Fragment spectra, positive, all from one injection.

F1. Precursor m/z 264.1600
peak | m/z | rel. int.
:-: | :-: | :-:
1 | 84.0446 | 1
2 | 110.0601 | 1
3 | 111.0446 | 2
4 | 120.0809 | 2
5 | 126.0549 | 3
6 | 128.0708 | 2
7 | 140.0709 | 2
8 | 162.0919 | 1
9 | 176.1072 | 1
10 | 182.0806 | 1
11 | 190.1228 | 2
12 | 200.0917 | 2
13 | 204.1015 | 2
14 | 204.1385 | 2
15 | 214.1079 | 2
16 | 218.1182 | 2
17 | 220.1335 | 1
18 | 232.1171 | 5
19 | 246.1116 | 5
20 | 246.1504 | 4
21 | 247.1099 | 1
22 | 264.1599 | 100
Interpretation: Best ion formula, uncertain: C15H22NO3+. It comes off at 2.5 min.
Peaks:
264.1599 = precursor
220.1335 = C13H18NO2+ loss of C2H4O
218.1182 = C13H16NO2+ loss of C2H6O
204.1385 = C13H18NO+ loss of C2H4O2
204.1015 = C12H14NO2+ loss of C3H8O
190.1228 = C12H16NO+ loss of C3H6O2
182.0806 = C9H12NO3+ loss of C6H10
176.1072 = C11H14NO+ loss of C4H8O2
162.0919 = C10H12NO+
140.0709 = C7H10NO2+
128.0708 = C6H10NO2+
126.0549 = C6H8NO2+
120.0809 = C8H10N+
111.0446 = C6H7O2+
110.0601 = C6H8NO+
84.0446 = C4H6NO+

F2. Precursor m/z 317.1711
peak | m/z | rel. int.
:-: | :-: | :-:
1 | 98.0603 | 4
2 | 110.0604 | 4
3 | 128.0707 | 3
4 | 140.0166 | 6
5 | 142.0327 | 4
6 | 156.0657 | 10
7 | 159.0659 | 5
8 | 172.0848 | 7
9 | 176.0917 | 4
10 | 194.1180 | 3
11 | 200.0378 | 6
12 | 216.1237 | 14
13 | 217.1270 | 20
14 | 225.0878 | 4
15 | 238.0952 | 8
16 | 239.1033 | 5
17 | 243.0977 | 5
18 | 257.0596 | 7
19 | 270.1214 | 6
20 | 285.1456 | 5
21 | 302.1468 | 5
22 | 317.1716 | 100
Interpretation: Best ion formula, uncertain: C14H25N2O6+. A better scan would help confirm this. It comes off at 2.5 min.
Peaks:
317.1716 = precursor
302.1468 = C13H22N2O6+•
285.1456 = C13H21N2O5+ loss of CH4O
270.1214 = C12H18N2O5+•
243.0977 = C10H15N2O5+ loss of C4H10O
239.1033 = C11H15N2O4+ loss of C3H10O2
238.0952 = C11H14N2O4+•
216.1237 = C10H18NO4+
194.1180 = C11H16NO2+
176.0917 = C7H14NO4+
159.0659 = C7H11O4+
156.0657 = C7H10NO3+
128.0707 = C6H10NO2+
110.0604 = C6H8NO+
98.0603 = C5H8NO+
Candidates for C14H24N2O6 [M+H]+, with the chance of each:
4-{5-[(3-carboxypropyl)carbamoyl]pentanamido}butanoic acid, O=C(O)CCCNC(=O)CCCCC(=O)NCCCC(=O)O 0.35
not listed 0.65

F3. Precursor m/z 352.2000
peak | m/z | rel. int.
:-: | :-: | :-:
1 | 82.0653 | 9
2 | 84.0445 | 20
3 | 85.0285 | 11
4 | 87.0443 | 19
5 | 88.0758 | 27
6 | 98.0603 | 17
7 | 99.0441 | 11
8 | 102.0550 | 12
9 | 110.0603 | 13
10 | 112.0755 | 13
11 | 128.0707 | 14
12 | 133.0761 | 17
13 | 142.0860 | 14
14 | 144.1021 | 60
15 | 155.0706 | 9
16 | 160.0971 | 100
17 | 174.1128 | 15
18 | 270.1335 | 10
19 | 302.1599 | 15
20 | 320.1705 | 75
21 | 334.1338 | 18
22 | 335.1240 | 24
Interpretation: Fragments with one fitting formula: 174.1128 C8H16NO3+, 160.0971 C7H14NO3+, 144.1021 C7H14NO2+, 133.0761 C8H9N2+, 128.0707 C6H10NO2+, 112.0755 C6H10NO+, 110.0603 C6H8NO+, 102.0550 C4H8NO2+, 99.0441 C5H7O2+, 98.0603 C5H8NO+, 88.0758 C4H10NO+, 87.0443 C4H7O2+, 85.0285 C4H5O2+, 84.0445 C4H6NO+, 82.0653 C5H8N+. It comes off at 2.5 min.

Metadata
Source given for the study: environmental samples
Instrument: Q Exactive
This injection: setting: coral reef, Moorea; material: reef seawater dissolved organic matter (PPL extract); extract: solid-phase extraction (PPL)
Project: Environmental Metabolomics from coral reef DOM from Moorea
